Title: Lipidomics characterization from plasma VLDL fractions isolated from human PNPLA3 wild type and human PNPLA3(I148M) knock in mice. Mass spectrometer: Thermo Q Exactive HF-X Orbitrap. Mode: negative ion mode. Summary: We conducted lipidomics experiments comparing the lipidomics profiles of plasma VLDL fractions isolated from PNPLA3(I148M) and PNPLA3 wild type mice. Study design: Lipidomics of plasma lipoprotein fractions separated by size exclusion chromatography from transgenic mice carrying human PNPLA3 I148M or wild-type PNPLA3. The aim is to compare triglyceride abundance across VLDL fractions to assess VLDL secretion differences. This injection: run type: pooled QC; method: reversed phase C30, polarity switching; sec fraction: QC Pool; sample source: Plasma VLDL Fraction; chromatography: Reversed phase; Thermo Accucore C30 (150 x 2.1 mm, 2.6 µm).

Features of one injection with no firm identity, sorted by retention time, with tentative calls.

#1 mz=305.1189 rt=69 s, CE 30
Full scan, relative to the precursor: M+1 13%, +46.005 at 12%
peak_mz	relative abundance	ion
211.0762	1000	C14H11O2- (loss of C6H6O)
93.0335	805	C6H5O-
199.0762	647	C13H11O2-
305.1186	454	C20H17O3- precursor
223.2596	323
114.9814	97
174.9560	94
243.8897	92
223.2460	90
91.0819	90
What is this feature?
The ion is C20H17O3-. A better scan would help confirm this.

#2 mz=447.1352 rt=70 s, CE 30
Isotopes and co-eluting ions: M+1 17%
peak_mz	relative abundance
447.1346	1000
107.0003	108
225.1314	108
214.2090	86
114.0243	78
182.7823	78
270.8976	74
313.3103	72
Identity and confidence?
Ion formula probably C27H24ClO4-. Another ion of the same compound would help confirm this.

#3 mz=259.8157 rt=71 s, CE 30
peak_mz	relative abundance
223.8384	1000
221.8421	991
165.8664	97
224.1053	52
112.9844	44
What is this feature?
Likely inorganic or metal-containing ion.

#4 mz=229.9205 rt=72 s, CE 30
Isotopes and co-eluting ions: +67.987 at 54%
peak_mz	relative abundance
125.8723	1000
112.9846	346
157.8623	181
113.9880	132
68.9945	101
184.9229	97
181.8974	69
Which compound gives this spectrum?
Likely inorganic or metal-containing ion.

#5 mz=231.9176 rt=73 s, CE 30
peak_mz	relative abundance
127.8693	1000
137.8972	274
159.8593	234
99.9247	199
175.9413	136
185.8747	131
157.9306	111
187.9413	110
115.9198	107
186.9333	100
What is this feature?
Likely inorganic or metal-containing ion. The spectrum may be mixed.

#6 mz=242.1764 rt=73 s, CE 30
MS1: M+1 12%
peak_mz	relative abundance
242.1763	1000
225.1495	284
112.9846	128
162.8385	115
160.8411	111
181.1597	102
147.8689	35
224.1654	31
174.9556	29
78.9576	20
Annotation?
Ion formula probably C13H24NO3-.

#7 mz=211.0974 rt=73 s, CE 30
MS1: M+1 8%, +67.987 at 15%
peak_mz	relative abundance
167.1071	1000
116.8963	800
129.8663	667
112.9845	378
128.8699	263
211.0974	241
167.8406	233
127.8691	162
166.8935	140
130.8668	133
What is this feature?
Ion C11H15O4-, likely [M-H]- of C11H16O4; structure open. Much of the strong signal is not assigned to this ion.

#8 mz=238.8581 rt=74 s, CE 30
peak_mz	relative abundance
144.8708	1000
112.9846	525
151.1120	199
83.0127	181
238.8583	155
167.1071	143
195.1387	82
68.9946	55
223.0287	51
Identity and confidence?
Likely inorganic or metal-containing ion.

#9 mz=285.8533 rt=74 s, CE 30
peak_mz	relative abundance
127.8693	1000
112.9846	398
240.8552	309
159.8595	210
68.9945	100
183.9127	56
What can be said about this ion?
Likely inorganic or metal-containing ion.

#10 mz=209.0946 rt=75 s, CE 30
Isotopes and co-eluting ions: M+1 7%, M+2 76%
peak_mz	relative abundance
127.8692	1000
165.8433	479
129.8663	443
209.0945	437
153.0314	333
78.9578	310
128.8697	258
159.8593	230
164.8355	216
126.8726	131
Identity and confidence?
Ion C8H18O4P-, likely [M-H]- of C8H19O4P; structure open. Much of the strong signal is not assigned to this ion.

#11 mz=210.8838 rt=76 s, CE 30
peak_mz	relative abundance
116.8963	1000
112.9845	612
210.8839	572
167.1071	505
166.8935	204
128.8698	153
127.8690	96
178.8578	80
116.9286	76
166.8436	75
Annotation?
Likely inorganic or metal-containing ion.

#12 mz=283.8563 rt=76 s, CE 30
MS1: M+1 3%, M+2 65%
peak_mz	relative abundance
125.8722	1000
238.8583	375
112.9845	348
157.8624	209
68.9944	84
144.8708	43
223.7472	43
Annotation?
Likely inorganic or metal-containing ion.

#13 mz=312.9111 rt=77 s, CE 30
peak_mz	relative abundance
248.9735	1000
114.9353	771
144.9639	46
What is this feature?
Likely inorganic or metal-containing ion.

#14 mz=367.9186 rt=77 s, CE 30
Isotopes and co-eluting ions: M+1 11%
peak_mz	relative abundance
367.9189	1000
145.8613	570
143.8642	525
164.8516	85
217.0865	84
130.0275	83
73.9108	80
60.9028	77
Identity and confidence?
Likely inorganic or metal-containing ion.

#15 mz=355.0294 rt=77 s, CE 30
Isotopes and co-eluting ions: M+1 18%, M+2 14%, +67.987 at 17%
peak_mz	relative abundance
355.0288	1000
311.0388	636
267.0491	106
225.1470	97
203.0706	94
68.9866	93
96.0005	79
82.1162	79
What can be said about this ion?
Precursor loses CO2 to 311.0388. Ranked ion formulas (unconfirmed): C8H12N4O10P- (66% of fragment height).

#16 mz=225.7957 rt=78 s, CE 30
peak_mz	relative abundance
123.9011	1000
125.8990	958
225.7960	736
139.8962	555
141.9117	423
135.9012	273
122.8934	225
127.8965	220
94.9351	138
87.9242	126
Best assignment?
Likely inorganic or metal-containing ion. The spectrum may be mixed.

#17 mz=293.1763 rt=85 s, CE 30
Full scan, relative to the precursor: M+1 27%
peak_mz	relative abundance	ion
236.1055	1000	C13H16O4-•
221.1547	874	C14H21O2- (loss of C3H4O2)
193.1594	559	C13H21O-
220.1466	185	C14H20O2-•
112.9844	178
249.1862	168	C16H25O2- (loss of CO2)
293.1765	147	C17H25O4- precursor
71.0126	131
192.1149	56
68.9946	42
What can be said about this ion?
Likely CC(C)(C)C1=CC(O)(CCC(=O)O)C=C(C(C)(C)C)C1=O or a close isomer (C17H26O4, [M-H]-). Class: Prenol lipids.
Candidates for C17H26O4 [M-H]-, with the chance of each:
  CC(C)(C)C1=CC(O)(CCC(=O)O)C=C(C(C)(C)C)C1=O: 43%
  none of these: 57%

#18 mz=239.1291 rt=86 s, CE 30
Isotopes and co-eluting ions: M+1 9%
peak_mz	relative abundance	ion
195.1387	1000	C12H19O2- (loss of CO2)
144.8708	395
154.0627	251	C8H10O3-•
112.9846	248
239.1293	80	C13H19O4- precursor
167.1437	78	C11H19O- (loss of C2O3)
101.0598	66	C5H9O2-
Annotation?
Ion formula probably C13H19O4-. The call may need more than this one scan.

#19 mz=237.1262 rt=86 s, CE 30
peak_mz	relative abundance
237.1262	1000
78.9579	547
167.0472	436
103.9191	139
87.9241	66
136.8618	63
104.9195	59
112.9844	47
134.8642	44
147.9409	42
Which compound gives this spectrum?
Ion C10H22O4P-, likely [M-H]- of C10H23O4P; structure open.

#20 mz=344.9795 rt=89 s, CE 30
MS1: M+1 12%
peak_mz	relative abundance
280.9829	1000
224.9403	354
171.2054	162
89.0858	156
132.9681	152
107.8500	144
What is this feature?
Likely inorganic or metal-containing ion.

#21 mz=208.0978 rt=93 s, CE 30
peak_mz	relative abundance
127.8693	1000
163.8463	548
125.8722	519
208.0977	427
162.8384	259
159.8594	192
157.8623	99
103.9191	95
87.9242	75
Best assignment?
Ion formula probably C11H14NO3-. The call may need more than this one scan. Much of the strong signal is not assigned to this ion. The spectrum may be mixed.

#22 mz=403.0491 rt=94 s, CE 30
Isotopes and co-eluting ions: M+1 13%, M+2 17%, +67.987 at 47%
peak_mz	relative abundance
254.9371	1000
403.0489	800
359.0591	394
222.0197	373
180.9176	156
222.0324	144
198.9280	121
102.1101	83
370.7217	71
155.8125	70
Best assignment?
Likely inorganic or metal-containing ion.

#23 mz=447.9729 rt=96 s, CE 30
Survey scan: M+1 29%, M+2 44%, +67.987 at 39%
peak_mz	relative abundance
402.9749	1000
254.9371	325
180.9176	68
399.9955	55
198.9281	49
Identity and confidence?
Likely inorganic or metal-containing ion.

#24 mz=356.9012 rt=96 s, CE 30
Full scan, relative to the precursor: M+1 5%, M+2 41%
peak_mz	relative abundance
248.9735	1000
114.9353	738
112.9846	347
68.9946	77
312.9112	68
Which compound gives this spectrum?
Likely inorganic or metal-containing ion.

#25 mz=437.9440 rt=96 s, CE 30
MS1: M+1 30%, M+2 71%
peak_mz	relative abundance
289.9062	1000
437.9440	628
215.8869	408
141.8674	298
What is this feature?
Likely inorganic or metal-containing ion.

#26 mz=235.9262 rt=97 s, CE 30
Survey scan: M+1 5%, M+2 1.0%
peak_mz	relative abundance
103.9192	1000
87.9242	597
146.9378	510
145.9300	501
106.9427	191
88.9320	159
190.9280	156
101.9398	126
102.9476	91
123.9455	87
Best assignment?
Likely inorganic or metal-containing ion.

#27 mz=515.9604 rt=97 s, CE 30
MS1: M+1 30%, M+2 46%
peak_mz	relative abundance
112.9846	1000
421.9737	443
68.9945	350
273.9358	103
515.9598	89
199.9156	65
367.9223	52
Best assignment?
Likely inorganic or metal-containing ion.

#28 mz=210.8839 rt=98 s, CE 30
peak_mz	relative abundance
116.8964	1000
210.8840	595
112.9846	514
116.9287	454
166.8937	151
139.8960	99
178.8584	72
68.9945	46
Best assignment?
Likely inorganic or metal-containing ion.

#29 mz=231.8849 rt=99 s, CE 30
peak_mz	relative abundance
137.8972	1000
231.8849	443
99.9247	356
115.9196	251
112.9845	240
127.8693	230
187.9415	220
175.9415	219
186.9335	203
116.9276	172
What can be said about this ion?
Likely inorganic or metal-containing ion. The spectrum may be mixed.

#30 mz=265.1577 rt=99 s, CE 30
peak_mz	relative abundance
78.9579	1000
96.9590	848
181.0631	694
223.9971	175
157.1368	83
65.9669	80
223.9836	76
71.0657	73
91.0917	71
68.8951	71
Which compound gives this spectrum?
Ion C12H26O4P-, likely [M-H]- of C12H27O4P; structure open. The spectrum may be mixed.

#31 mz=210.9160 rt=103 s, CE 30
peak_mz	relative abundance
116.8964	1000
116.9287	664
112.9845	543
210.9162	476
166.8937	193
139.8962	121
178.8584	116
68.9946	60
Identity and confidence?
Likely inorganic or metal-containing ion. The spectrum may be mixed.

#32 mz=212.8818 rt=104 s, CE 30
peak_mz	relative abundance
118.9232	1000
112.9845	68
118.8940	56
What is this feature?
Likely inorganic or metal-containing ion. The spectrum may be mixed.

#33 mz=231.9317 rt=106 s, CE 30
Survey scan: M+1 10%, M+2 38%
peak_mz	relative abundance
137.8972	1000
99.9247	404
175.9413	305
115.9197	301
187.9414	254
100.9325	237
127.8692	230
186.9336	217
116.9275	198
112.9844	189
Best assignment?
Likely inorganic or metal-containing ion.

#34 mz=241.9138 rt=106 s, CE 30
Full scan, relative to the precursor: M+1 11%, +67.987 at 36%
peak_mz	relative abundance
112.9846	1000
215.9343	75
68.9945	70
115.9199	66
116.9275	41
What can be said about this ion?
Likely inorganic or metal-containing ion.
